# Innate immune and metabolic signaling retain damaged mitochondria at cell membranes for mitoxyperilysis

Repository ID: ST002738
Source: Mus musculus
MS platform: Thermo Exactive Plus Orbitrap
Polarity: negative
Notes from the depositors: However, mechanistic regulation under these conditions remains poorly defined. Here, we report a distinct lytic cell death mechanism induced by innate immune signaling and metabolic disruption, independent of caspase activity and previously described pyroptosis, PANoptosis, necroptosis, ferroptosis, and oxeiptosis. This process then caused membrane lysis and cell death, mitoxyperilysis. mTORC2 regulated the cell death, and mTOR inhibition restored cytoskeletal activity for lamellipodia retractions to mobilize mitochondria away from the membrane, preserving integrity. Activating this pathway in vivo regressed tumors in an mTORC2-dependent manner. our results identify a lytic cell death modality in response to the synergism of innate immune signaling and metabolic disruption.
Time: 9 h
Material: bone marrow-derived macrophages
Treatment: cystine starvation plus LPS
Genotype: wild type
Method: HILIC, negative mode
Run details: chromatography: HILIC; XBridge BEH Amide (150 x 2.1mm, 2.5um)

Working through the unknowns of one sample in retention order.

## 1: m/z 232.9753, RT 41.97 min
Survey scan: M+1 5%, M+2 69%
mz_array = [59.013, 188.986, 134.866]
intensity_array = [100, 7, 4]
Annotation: Small ions: 59.013 C2H3O2-. Tentative formulas, best first: C7H5O7S- (70% of fragment height).

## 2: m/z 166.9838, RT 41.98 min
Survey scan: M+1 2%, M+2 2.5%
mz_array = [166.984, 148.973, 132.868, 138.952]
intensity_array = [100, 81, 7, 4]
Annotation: Probably not a sample metabolite as such: iron adduct ion, FeC3H11O2S-. Confidence 0.82.

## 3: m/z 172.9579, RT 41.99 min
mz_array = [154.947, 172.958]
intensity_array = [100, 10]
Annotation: Likely inorganic or metal-containing ion. Confidence 0.80.

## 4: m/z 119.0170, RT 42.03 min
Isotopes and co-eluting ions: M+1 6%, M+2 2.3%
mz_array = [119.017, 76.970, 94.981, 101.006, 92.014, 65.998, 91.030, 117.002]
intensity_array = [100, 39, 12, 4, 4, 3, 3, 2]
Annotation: Likely inorganic or metal-containing ion. Confidence 0.80.

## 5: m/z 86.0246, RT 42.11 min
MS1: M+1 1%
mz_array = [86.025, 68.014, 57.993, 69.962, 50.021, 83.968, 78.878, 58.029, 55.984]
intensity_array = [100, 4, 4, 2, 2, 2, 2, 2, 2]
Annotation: Mass differences fit H2O to 68.014, CO to 58.029, C2H4 to 57.993. Assigned ions: 68.014 C3H2NO-, 58.029 C2H4NO-, 57.993 CNO2-. C3H4NO2-; most likely C3H5NO2 as [M-H]-. No structure assigned. Confidence 0.88.
Ranked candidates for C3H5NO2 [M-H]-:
0.46 Dehydroalanine, C=C(N)C(=O)O
0.05 hydroxy prop-2-enimidate, C=CC(=N)OO
0.04 2-amino-3-methylideneoxiran-2-ol, C=C1OC1(N)O
0.45 other

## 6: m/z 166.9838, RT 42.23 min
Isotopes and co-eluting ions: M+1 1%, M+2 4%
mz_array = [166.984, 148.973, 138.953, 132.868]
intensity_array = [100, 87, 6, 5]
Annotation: Probably not a sample metabolite as such: iron adduct ion, FeC3H11O2S-. A better scan would help confirm this. Confidence 0.80.

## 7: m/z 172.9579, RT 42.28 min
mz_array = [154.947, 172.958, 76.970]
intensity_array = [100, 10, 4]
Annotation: Likely inorganic or metal-containing ion. Confidence 0.80.

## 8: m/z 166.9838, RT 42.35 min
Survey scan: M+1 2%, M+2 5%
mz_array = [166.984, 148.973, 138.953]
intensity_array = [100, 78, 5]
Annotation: Probably not a sample metabolite as such: iron adduct ion, FeC3H11O2S-. Confidence 0.82.

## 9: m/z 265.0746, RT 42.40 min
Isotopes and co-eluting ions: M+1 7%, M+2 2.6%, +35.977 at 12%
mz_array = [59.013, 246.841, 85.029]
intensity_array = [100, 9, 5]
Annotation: Tentative composition C10H17O6S-. A better scan would help confirm this. Confidence 0.79.

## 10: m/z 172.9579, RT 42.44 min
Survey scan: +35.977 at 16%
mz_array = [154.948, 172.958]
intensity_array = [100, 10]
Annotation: Likely inorganic or metal-containing ion. Confidence 0.80.

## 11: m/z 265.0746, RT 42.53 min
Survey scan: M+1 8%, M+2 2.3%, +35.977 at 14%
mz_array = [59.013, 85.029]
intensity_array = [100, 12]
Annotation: Tentative formulas, best first: C10H17O6S- (65% of fragment height); C12H14N2O3P- (65% of fragment height); C13H14ClN2O2- (65% of fragment height). If right, neutral C10H18O6S, [M-H]-. Under C10H17O6S-: fragments: 85.029 C4H5O2-, 59.013 C2H3O2-.

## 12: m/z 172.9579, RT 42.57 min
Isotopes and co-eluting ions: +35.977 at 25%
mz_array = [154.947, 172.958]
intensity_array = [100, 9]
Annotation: Likely inorganic or metal-containing ion. Confidence 0.80.

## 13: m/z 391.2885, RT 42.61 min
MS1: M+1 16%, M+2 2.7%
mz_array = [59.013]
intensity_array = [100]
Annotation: Small ions: 59.013 C2H3O2-. Tentative formulas, best first: C21H43O4S- (73% of fragment height).

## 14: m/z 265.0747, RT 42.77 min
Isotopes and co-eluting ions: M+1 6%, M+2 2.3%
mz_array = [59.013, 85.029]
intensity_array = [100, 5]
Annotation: Small ions: 59.013 C2H3O2-. Tentative formulas, best first: C10H17O6S- (66% of fragment height); C12H14N2O3P- (65% of fragment height).

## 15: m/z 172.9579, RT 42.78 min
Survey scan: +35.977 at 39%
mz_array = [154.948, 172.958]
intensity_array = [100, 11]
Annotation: Likely inorganic or metal-containing ion. Confidence 0.80.

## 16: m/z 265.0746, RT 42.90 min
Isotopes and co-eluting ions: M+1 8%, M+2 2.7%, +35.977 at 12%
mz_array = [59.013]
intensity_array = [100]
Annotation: Small ions: 59.013 C2H3O2-. Tentative formulas, best first: C10H17O6S- (53% of fragment height). If right, neutral C10H18O6S, [M-H]-.
